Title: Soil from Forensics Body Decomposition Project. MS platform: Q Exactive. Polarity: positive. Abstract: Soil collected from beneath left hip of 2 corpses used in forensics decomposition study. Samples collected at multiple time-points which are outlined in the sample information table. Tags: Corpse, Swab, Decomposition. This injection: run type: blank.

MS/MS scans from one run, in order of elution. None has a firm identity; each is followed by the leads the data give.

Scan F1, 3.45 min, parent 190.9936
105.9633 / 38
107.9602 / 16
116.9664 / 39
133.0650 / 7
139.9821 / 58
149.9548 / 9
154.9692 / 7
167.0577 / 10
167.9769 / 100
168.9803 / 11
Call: Reads as inorganic or metal-containing ion.

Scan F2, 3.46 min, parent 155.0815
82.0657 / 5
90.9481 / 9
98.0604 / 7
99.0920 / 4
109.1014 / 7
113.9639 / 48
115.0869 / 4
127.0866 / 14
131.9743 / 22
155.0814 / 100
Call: Best ion formula, uncertain: C7H11N2O2+.

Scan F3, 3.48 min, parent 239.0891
84.9610 / 18
89.0602 / 100 C4H9O2+
95.0870 / 9
105.0341 / 13 C7H5O+
109.1018 / 15 C8H13+
133.0860 / 48 C6H13O3+
163.0759 / 15 C10H11O2+ loss of H5NaO3
194.9465 / 32
217.9597 / 31
239.0889 / 90 precursor
Call: Best ion formula, uncertain: C10H16NaO5+. This spectrum alone may not be enough to confirm it.

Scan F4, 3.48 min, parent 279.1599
84.9611 / 4
149.0233 / 100 C8H5O3+
150.0285 / 11
219.0602 / 4
228.9169 / 4
233.1056 / 10
251.1209 / 8
279.1617 / 5 precursor
Call: Ion C16H23O4+, likely [M+H]+ of C16H22O4; structure open. Class: Benzene and substituted derivatives.

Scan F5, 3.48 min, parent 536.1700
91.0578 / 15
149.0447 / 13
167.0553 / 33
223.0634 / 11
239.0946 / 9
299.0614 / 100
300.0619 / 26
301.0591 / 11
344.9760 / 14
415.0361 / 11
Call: Reads as siloxane background ion.

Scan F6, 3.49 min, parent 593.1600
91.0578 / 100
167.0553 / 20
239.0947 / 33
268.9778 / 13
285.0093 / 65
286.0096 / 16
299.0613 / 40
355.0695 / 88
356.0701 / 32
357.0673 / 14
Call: Reads as siloxane background ion.

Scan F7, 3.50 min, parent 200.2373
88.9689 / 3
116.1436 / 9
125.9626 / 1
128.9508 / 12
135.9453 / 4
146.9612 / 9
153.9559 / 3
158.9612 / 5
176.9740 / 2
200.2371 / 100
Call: Reads as inorganic or metal-containing ion.

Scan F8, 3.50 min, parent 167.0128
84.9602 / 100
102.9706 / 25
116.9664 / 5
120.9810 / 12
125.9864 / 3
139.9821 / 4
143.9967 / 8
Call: Reads as inorganic or metal-containing ion.

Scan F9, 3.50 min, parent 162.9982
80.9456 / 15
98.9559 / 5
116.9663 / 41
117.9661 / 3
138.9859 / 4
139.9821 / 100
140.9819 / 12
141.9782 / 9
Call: Reads as inorganic or metal-containing ion.

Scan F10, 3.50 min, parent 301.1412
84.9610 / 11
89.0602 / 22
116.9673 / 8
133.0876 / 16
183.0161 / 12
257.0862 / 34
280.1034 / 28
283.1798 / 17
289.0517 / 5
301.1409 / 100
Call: The ion is C16H22NaO4+. Another ion of the same compound would help confirm this.

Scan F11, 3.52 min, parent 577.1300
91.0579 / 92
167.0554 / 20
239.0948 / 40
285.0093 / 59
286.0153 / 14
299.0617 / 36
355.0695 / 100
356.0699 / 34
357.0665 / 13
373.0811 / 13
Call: Reads as siloxane background ion.

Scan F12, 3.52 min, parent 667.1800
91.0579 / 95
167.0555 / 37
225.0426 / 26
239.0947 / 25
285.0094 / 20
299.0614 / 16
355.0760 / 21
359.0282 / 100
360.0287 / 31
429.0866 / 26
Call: Reads as siloxane background ion.

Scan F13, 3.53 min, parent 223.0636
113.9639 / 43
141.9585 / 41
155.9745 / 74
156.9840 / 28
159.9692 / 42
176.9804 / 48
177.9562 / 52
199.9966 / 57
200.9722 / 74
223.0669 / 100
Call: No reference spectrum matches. Formula: undetermined.

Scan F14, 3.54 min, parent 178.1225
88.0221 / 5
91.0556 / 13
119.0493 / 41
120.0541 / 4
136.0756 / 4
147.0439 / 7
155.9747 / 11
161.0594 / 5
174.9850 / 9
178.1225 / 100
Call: The ion is C11H16NO+.

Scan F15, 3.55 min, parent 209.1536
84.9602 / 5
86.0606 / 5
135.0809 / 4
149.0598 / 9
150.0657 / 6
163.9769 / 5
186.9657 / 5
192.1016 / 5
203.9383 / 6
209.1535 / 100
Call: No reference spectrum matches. Formula: undetermined. Low-mass fragments fit 135.0809 C9H11O+.

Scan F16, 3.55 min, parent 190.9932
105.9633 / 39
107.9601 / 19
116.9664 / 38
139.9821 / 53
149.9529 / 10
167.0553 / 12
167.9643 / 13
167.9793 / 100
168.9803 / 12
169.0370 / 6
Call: Reads as inorganic or metal-containing ion.

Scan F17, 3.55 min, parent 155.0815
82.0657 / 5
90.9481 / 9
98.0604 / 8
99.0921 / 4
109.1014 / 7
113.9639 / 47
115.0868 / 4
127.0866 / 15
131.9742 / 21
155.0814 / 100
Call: Best ion formula, uncertain: C7H11N2O2+.

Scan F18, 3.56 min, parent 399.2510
83.0869 / 22
89.0611 / 14
98.9858 / 13
101.0976 / 32
111.0455 / 14
129.0564 / 14
143.0121 / 14
199.0728 / 100 C6H16O5P+
200.0785 / 12
299.1619 / 45 C12H28O6P+ (*OP(=O)(OCCOCCCC)OCCOCCCC)
Call: Likely Tri(butoxyethyl)phosphate, CCCCOCCOP(=O)(OCCOCCCC)OCCOCCCC (C18H39O7P, [M+H]+). Class: Organic phosphoric acids and derivatives. A better scan would help confirm this.
Possible structures for C18H39O7P [M+H]+ (probability): Tri(butoxyethyl)phosphate, CCCCOCCOP(=O)(OCCOCCCC)OCCOCCCC (85%) | not listed (15%)

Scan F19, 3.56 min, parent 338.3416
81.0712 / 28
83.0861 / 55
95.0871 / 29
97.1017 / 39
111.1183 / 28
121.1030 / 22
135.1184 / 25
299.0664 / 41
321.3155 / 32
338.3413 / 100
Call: Best ion formula, uncertain: C22H44NO+. This spectrum alone may not be enough to confirm it.

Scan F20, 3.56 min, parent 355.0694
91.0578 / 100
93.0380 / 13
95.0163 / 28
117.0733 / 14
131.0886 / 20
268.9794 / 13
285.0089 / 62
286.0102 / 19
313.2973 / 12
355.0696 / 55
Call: Reads as siloxane background ion. A better scan would help confirm this.

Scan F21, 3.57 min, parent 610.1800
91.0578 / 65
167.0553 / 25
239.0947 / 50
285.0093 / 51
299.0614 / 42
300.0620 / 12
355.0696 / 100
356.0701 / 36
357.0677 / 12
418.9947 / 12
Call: Reads as siloxane background ion.

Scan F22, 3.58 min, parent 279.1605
84.9603 / 6
149.0233 / 100 C8H5O3+
150.0267 / 11
219.0581 / 5
233.1062 / 9
251.1170 / 8
256.9120 / 3
279.1613 / 6 precursor
Call: Ion C16H23O4+, likely [M+H]+ of C16H22O4; structure open. Class: Benzene and substituted derivatives. A better scan would help confirm this.

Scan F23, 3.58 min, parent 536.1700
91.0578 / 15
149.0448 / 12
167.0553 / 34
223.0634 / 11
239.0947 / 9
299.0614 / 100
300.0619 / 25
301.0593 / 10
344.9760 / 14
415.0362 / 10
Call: Reads as siloxane background ion.

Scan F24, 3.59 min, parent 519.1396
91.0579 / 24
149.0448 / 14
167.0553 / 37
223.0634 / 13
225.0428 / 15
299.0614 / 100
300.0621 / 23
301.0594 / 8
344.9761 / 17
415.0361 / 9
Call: Reads as siloxane background ion.

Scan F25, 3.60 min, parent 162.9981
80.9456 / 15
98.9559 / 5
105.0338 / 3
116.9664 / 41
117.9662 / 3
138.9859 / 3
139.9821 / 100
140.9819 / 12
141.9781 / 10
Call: Reads as inorganic or metal-containing ion.

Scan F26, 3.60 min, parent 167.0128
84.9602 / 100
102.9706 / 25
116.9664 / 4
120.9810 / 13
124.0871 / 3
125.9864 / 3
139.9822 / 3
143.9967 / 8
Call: Reads as inorganic or metal-containing ion.

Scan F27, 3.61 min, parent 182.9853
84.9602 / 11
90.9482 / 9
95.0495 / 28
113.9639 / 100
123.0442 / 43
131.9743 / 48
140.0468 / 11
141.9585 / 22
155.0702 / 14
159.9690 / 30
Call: Likely iron adduct ion: FeC5H7N2O2+.

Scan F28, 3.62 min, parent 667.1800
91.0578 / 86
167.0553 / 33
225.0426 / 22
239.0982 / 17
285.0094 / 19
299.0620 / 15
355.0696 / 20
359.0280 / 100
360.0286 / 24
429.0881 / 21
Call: Reads as siloxane background ion.

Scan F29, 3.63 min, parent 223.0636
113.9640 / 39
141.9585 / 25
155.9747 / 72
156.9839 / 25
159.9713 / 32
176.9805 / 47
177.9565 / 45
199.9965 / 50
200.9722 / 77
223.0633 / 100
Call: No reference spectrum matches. Formula: undetermined.

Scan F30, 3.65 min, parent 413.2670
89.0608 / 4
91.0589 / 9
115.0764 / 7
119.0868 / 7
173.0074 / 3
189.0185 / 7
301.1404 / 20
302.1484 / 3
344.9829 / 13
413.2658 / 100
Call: Tentatively Diisooctyl phthalate, CC(C)CCCCCOC(=O)c1ccccc1C(=O)OCCCCCC(C)C or a related isomer (C24H38O4, [M+Na]+).

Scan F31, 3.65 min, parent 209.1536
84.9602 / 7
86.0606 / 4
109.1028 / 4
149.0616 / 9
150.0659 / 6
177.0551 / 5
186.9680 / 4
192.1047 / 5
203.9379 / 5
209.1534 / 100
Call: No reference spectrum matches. Formula: undetermined.

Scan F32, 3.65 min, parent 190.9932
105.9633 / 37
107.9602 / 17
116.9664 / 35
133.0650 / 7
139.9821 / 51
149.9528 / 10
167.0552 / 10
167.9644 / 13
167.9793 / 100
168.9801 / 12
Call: Reads as inorganic or metal-containing ion.

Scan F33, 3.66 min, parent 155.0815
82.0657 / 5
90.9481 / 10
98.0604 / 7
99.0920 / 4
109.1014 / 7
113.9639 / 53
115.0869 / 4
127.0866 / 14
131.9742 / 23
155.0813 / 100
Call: Best ion formula, uncertain: C7H11N2O2+.

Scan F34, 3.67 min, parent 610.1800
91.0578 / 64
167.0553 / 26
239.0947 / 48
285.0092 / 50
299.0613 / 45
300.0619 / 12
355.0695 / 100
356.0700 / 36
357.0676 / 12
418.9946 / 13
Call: Reads as siloxane background ion.
